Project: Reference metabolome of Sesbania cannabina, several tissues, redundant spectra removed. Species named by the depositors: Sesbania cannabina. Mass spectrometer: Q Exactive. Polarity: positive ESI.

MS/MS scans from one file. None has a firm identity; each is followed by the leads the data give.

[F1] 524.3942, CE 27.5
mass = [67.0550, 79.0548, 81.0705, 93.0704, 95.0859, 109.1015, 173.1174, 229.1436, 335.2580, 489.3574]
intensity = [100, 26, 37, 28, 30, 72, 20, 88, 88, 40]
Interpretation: Best ion formula, uncertain: C30H54NO6+.
Assigned peaks: 67.0550 = C5H7+ | 79.0548 = C6H7+ | 81.0705 = C6H9+ | 93.0704 = C7H9+ | 95.0859 = C7H11+ | 109.1015 = C8H13+ | 173.1174 = C9H17O3+ | 229.1436 = C12H21O4+ | 335.2580 = C21H35O3+ | 489.3574 = C30H49O5+ (loss of H2O + NH3)

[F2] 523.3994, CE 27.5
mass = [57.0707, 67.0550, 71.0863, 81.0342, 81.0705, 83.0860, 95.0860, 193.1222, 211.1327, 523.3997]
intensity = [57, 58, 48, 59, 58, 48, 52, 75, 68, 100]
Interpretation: Best ion formula, uncertain: C31H55O6+. Estimated probability 0.81.
Assigned peaks: 57.0707 = C4H9+ | 67.0550 = C5H7+ | 71.0863 = C5H11+ | 81.0342 = C5H5O+ | 81.0705 = C6H9+ | 83.0860 = C6H11+ | 95.0860 = C7H11+ | 193.1222 = C12H17O2+ | 211.1327 = C12H19O3+ | 523.3997 = C31H55O6+ (precursor)

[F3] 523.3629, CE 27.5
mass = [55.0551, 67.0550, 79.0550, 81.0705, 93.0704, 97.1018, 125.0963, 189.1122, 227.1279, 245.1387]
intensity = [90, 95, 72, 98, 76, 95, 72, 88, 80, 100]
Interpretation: Best ion formula, uncertain: C30H51O7+.
Assigned peaks: 55.0551 = C4H7+ | 67.0550 = C5H7+ | 79.0550 = C6H7+ | 81.0705 = C6H9+ | 93.0704 = C7H9+ | 97.1018 = C7H13+ | 125.0963 = C8H13O+ | 189.1122 = C9H17O4+ | 227.1279 = C12H19O4+ | 245.1387 = C12H21O5+

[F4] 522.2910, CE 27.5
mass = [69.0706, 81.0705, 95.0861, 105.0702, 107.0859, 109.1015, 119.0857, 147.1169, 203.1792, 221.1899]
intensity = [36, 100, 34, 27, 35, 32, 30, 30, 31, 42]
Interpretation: By mass alone: 147.1169 C11H15+, 119.0857 C9H11+, 109.1015 C8H13+, 107.0859 C8H11+, 105.0702 C8H9+, 95.0861 C7H11+. No formula scored well. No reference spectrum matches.

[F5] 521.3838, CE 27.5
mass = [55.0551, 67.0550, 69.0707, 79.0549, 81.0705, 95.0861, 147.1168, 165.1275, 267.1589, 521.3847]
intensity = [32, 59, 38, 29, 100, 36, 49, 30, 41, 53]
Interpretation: Best ion formula, uncertain: C31H53O6+. Estimated probability 0.78.
Assigned peaks: 55.0551 = C4H7+ | 67.0550 = C5H7+ | 69.0707 = C5H9+ | 79.0549 = C6H7+ | 81.0705 = C6H9+ | 95.0861 = C7H11+ | 147.1168 = C11H15+ | 165.1275 = C11H17O+ | 267.1589 = C15H23O4+ | 521.3847 = C31H53O6+ (precursor)

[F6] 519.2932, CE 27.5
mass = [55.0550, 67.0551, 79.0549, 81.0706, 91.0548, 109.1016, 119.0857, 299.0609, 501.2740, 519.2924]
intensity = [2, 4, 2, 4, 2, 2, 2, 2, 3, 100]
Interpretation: By mass alone: 119.0857 C9H11+, 109.1016 C8H13+, 91.0548 C7H7+. Often a marker: 91.0548 (benzyl or tropylium); isomers are possible. No formula scored well. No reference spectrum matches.

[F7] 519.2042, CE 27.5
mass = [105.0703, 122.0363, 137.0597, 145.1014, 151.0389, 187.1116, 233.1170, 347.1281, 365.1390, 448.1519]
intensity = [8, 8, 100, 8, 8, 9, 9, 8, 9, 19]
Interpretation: By mass alone: 145.1014 C11H13+, 105.0703 C8H9+. No formula scored well. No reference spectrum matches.

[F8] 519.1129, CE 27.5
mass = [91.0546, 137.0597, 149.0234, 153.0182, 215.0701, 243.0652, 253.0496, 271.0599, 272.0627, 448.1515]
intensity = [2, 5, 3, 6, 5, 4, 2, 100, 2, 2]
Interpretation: Likely O=C(O)CC(=O)OCC1OC(Oc2cc(O)c3c(=O)cc(-c4ccc(O)cc4)oc3c2)C(O)C(O)C1O or a close isomer (C24H22O13, [M+H]+). Estimated probability 0.82.
Assigned peaks: 137.0597 = C8H9O2+ | 153.0182 = C7H5O4+ | 215.0701 = C13H11O3+ | 271.0599 = C15H11O5+

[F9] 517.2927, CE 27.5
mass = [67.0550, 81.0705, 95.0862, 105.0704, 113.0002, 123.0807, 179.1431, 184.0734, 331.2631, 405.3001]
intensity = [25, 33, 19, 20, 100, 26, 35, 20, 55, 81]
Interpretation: By mass alone: 123.0807 C8H11O+, 105.0704 C8H9+. No formula scored well. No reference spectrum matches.

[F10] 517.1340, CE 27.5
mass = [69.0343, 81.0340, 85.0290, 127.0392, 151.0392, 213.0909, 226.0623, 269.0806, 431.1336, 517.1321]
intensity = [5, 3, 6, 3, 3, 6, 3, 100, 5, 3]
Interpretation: Likely 6'-Malonyl Ononin, COc1ccc(-c2coc3cc(OC4OC(COC(=O)CC(=O)O)C(O)C(O)C4O)ccc3c2=O)cc1 or a close isomer (C25H24O12, [M+H]+). Likely class: Isoflavonoids. Estimated probability 0.77.
Candidates for C25H24O12 [M+H]+, with the chance of each: 6'-Malonyl Ononin, COc1ccc(-c2coc3cc(OC4OC(COC(=O)CC(=O)O)C(O)C(O)C4O)ccc3c2=O)cc1, p=77% | COc1ccc(-c2coc3cc(OC4OC(CO)C(O)C(O)C4OC(=O)CC(=O)O)ccc3c2=O)cc1, p=8% | other, p=15%
Assigned peaks: 69.0343 = C4H5O+ | 85.0290 = C4H5O2+ | 213.0909 = C14H13O2+ | 269.0806 = C16H13O4+ | 431.1336 = C22H23O9+ (loss of C3H2O3) | 517.1321 = C25H25O12+ (precursor)

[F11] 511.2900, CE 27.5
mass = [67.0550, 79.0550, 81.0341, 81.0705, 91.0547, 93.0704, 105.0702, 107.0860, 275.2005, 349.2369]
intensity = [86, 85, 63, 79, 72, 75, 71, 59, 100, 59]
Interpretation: Best ion formula, uncertain: C27H43O9+. Estimated probability 0.81.
Assigned peaks: 67.0550 = C5H7+ | 79.0550 = C6H7+ | 81.0341 = C5H5O+ | 81.0705 = C6H9+ | 91.0547 = C7H7+ | 93.0704 = C7H9+ | 105.0702 = C8H9+ | 107.0860 = C8H11+ | 275.2005 = C18H27O2+ | 349.2369 = C21H33O4+

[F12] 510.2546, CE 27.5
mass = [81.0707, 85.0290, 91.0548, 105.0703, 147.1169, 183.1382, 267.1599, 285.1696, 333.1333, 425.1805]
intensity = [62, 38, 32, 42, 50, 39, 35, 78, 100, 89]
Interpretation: Best ion formula, uncertain: C22H40NO12+. Estimated probability 0.77.
Assigned peaks: 81.0707 = C6H9+ | 85.0290 = C4H5O2+ | 91.0548 = C7H7+ | 105.0703 = C8H9+ | 147.1169 = C11H15+ | 183.1382 = C11H19O2+ | 267.1599 = C15H23O4+ | 285.1696 = C15H25O5+ | 425.1805 = C21H29O9+ (loss of CH11NO3)

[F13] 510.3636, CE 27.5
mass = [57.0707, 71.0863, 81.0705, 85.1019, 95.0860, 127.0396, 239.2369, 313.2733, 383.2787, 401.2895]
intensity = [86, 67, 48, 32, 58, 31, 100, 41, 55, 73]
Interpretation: [M+NH4]+ of C25H48O9; a weak lead is CCCCCCCCCCCCCCCC(=O)OCC1OC(OCC(O)CO)C(O)C(O)C1O or something close to it. Estimated probability 0.51.
Candidates for C25H48O9 [M+NH4]+, with the chance of each: CCCCCCCCCCCCCCCC(=O)OCC1OC(OCC(O)CO)C(O)C(O)C1O, p=23% | other, p=77%
Assigned peaks: 57.0707 = C4H9+ | 71.0863 = C5H11+ | 81.0705 = C6H9+ | 85.1019 = C6H13+ | 95.0860 = C7H11+ | 127.0396 = C6H7O3+ | 239.2369 = C16H31O+ | 313.2733 = C19H37O3+ | 383.2787 = C22H39O5+ | 401.2895 = C22H41O6+

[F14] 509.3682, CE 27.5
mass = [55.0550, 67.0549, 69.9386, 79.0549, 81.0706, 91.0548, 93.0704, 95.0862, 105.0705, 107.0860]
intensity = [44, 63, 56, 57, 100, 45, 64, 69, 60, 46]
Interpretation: By mass alone: 107.0860 C8H11+, 105.0705 C8H9+, 93.0704 C7H9+, 91.0548 C7H7+. Often a marker: 91.0548 (benzyl or tropylium); isomers are possible. No formula scored well. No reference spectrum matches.

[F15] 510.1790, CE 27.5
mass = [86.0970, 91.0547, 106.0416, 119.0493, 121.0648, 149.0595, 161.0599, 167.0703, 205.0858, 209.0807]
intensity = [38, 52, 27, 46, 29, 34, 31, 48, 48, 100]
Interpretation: Likely formula C24H31NO9S ([M+H]+, ion C24H32NO9S+). Estimated probability 0.76.
Candidates for C24H31NO9S [M+H]+, with the chance of each: COc1cc(C=CCO)ccc1OC(CO)C(SCC(N)C(=O)O)c1cc(OC)c(O)c(OC)c1 (in silico), p=11% | COc1cc(C(SCC(N)C(=O)O)C(CO)Oc2c(OC)cc(C=CCO)cc2OC)ccc1O (in silico), p=4% | other, p=85%
Assigned peaks: 86.0970 = C5H12N+ | 91.0547 = C7H7+ | 106.0416 = C7H6O+• | 119.0493 = C8H7O+ | 121.0648 = C8H9O+ | 149.0595 = C9H9O2+ | 161.0599 = C10H9O2+ | 167.0703 = C9H11O3+ | 205.0858 = C12H13O3+ | 209.0807 = C11H13O4+

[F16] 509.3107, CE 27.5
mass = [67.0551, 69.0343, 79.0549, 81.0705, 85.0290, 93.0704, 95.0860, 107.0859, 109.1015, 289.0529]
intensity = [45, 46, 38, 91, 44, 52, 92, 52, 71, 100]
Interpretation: Best ion formula, uncertain: C28H45O8+. Estimated probability 0.80.
Assigned peaks: 67.0551 = C5H7+ | 69.0343 = C4H5O+ | 79.0549 = C6H7+ | 81.0705 = C6H9+ | 85.0290 = C4H5O2+ | 93.0704 = C7H9+ | 95.0860 = C7H11+ | 107.0859 = C8H11+ | 109.1015 = C8H13+

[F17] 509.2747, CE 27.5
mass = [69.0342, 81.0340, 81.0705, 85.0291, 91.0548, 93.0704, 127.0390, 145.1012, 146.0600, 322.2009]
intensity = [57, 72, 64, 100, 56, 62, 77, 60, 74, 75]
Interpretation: Best ion formula, uncertain: C27H41O9+. Estimated probability 0.63.
Assigned peaks: 69.0342 = C4H5O+ | 81.0340 = C5H5O+ | 81.0705 = C6H9+ | 85.0291 = C4H5O2+ | 91.0548 = C7H7+ | 93.0704 = C7H9+ | 127.0390 = C6H7O3+ | 145.1012 = C11H13+

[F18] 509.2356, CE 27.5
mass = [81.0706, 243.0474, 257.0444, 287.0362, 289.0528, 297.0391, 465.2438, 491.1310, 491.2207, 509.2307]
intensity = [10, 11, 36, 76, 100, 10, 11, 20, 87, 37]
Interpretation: Likely formula C24H38O10 ([M+Na]+, ion C24H38NaO10+).

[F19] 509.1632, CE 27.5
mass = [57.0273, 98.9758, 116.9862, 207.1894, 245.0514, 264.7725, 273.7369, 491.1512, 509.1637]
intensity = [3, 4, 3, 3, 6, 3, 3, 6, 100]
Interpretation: Best ion formula, uncertain: C22H30NaO12+.

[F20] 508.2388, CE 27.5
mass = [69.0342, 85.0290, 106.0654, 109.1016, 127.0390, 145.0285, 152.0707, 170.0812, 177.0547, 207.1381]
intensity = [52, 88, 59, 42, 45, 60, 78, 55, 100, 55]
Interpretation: Best ion formula, uncertain: C22H38NO12+. Estimated probability 0.84.
Assigned peaks: 69.0342 = C4H5O+ | 85.0290 = C4H5O2+ | 109.1016 = C8H13+ | 127.0390 = C6H7O3+ | 145.0285 = C9H5O2+ | 152.0707 = C8H10NO2+ | 170.0812 = C8H12NO3+ | 177.0547 = C10H9O3+ | 207.1381 = C13H19O2+

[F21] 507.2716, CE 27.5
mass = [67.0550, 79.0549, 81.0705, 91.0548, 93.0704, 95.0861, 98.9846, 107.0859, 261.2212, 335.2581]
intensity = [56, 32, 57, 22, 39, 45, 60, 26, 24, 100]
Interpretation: Likely the lipid LPG 18:3 (C24H43O9P, [M+H]+). Estimated probability 0.90.
Assigned peaks: 67.0550 = C5H7+ | 79.0549 = C6H7+ | 81.0705 = C6H9+ | 91.0548 = C7H7+ | 93.0704 = C7H9+ | 95.0861 = C7H11+ | 98.9846 = H4O4P+ | 107.0859 = C8H11+ | 261.2212 = C18H29O+ | 335.2581 = C21H35O3+

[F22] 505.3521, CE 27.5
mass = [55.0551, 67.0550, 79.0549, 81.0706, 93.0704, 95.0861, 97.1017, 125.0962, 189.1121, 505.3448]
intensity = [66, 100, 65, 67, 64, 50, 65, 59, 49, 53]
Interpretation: By mass alone: 125.0962 C8H13O+, 97.1017 C7H13+, 95.0861 C7H11+, 93.0704 C7H9+. No formula scored well. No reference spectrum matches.

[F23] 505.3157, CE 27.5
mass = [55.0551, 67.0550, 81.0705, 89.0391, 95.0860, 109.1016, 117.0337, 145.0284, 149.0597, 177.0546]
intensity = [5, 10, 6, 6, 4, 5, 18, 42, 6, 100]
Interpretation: Best ion formula, uncertain: C29H45O7+. Estimated probability 0.54.
Candidates, with the chance of each: COc1cc(C=CC(=O)OCCCCCCCCCCCCCCC2C(=O)OC(C)C2O)ccc1O as [M+H]+ (in silico), p=6% | COc1cc(C=CC(=O)OCCCCCCCCCCCCCCCC(=O)OC(CO)CO)ccc1O as [M+H-H2O]+, p=6% | other, p=88%
Assigned peaks: 55.0551 = C4H7+ | 67.0550 = C5H7+ | 81.0705 = C6H9+ | 89.0391 = C7H5+ | 95.0860 = C7H11+ | 109.1016 = C8H13+ | 117.0337 = C8H5O+ | 145.0284 = C9H5O2+ | 149.0597 = C9H9O2+ | 177.0546 = C10H9O3+

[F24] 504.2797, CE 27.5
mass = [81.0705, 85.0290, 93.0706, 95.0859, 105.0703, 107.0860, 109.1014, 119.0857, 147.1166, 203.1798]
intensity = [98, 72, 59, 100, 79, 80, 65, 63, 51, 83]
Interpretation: Ranked ion formulas (unconfirmed): C24H42NO10+ (90% of fragment height). The first would be C24H38O10 as [M+NH4]+. Assuming C24H42NO10+: peaks explained: 203.1798 C15H23+, 147.1166 C11H15+, 119.0857 C9H11+, 109.1014 C8H13+, 107.0860 C8H11+, 105.0703 C8H9+, 95.0859 C7H11+, 93.0706 C7H9+, 85.0290 C4H5O2+, 81.0705 C6H9+. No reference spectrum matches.

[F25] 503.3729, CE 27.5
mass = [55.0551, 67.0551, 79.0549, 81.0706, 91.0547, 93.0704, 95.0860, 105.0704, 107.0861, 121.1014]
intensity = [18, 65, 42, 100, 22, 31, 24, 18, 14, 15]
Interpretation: Best ion formula, uncertain: C31H51O5+. Estimated probability 0.77.
Assigned peaks: 55.0551 = C4H7+ | 67.0551 = C5H7+ | 79.0549 = C6H7+ | 81.0706 = C6H9+ | 91.0547 = C7H7+ | 93.0704 = C7H9+ | 95.0860 = C7H11+ | 105.0704 = C8H9+ | 107.0861 = C8H11+ | 121.1014 = C9H13+

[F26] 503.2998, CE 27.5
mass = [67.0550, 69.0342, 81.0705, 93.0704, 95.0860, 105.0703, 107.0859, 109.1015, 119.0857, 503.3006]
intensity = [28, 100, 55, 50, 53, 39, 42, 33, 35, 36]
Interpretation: Best ion formula, uncertain: C29H43O7+. Estimated probability 0.63.
Assigned peaks: 67.0550 = C5H7+ | 69.0342 = C4H5O+ | 81.0705 = C6H9+ | 93.0704 = C7H9+ | 95.0860 = C7H11+ | 105.0703 = C8H9+ | 107.0859 = C8H11+ | 109.1015 = C8H13+ | 119.0857 = C9H11+ | 503.3006 = C29H43O7+ (precursor)

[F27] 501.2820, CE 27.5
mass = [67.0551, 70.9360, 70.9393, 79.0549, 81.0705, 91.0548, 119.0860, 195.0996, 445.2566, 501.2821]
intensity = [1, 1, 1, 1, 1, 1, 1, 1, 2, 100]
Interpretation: Best ion formula, uncertain: C27H42NaO7+. Estimated probability 0.81.
Assigned peaks: 67.0551 = C5H7+ | 79.0549 = C6H7+ | 81.0705 = C6H9+ | 91.0548 = C7H7+ | 119.0860 = C9H11+ | 195.0996 = C9H16NaO3+ | 445.2566 = C24H38NaO6+ (loss of C3H4O) | 501.2821 = C27H42NaO7+ (precursor)

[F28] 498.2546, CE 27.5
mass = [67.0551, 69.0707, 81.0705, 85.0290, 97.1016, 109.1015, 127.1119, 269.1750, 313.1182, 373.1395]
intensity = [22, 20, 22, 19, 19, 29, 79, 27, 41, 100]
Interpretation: By mass alone: 127.1119 C8H15O+, 109.1015 C8H13+, 97.1016 C7H13+, 85.0290 C4H5O2+, 81.0705 C6H9+. No formula scored well. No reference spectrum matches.

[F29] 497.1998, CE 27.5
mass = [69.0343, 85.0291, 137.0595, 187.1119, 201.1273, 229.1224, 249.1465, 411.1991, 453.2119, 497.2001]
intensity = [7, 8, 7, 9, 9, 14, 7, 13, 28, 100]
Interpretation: Precursor loses C3H2O3 to 411.1991. No formula scored well. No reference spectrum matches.

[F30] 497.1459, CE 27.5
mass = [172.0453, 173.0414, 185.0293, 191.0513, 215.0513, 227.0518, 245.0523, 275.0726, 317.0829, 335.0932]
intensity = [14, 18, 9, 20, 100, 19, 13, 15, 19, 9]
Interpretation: Precursor loses C6H12O6 to 317.0829, C12H20O10 to 173.0414. No formula scored well. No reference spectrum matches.

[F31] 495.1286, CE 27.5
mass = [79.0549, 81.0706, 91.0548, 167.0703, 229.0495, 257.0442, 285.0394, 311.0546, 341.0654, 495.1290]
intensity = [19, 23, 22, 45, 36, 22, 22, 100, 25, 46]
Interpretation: Best ion formula, uncertain: C26H23O10+. Estimated probability 0.82.
Assigned peaks: 79.0549 = C6H7+ | 81.0706 = C6H9+ | 91.0548 = C7H7+ | 167.0703 = C9H11O3+ | 229.0495 = C13H9O4+ | 257.0442 = C14H9O5+ | 285.0394 = C15H9O6+ | 311.0546 = C17H11O6+ | 341.0654 = C18H13O7+ | 495.1290 = C26H23O10+ (precursor)

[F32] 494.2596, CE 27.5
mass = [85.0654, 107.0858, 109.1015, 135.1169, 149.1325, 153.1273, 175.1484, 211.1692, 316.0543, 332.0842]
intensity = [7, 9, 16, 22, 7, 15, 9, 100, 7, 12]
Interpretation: Likely formula C22H36O11 ([M+NH4]+, ion C22H40NO11+). Estimated probability 0.87.
Assigned peaks: 85.0654 = C5H9O+ | 107.0858 = C8H11+ | 109.1015 = C8H13+ | 135.1169 = C10H15+ | 149.1325 = C11H17+ | 153.1273 = C10H17O+ | 175.1484 = C13H19+ | 211.1692 = C13H23O2+

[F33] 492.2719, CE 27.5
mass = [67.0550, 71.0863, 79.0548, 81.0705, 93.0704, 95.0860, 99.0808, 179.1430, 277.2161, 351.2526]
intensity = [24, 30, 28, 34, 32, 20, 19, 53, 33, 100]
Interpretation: Best ion formula, uncertain: C23H43NO8P+. Likely class: Glycerophospholipids. Estimated probability 0.78.
Assigned peaks: 67.0550 = C5H7+ | 71.0863 = C5H11+ | 79.0548 = C6H7+ | 81.0705 = C6H9+ | 93.0704 = C7H9+ | 95.0860 = C7H11+ | 99.0808 = C6H11O+ | 179.1430 = C12H19O+ | 277.2161 = C18H29O2+ | 351.2526 = C21H35O4+

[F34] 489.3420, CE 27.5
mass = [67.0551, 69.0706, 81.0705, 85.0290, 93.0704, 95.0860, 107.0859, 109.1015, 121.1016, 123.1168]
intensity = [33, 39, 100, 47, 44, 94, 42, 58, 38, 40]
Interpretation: Likely formula C26H48O8 ([M+H]+, ion C26H49O8+). Estimated probability 0.75.
Assigned peaks: 67.0551 = C5H7+ | 69.0706 = C5H9+ | 81.0705 = C6H9+ | 85.0290 = C4H5O2+ | 93.0704 = C7H9+ | 95.0860 = C7H11+ | 107.0859 = C8H11+ | 109.1015 = C8H13+ | 121.1016 = C9H13+ | 123.1168 = C9H15+
